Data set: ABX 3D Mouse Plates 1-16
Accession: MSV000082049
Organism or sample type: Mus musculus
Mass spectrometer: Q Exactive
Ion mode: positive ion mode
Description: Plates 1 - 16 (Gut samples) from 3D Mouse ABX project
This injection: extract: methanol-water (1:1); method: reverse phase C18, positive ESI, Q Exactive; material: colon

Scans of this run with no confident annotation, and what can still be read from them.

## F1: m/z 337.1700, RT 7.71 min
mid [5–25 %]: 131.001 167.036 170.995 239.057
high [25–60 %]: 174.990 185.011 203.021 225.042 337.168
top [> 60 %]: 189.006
Likely nickel adduct ion: NiC15H35O2S+.

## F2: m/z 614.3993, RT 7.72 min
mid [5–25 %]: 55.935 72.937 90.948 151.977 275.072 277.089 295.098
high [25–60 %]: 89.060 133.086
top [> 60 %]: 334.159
Small ions: 133.086 C6H13O3+, 89.060 C4H9O2+. Commonly read as 133.086 (polyethylene glycol unit), 89.060 (polyethylene glycol unit), though other structures fit.

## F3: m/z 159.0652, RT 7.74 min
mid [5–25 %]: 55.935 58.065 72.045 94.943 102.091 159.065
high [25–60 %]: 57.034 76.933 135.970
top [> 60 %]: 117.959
Ion formula probably C7H11O4+. A better scan would help confirm this.
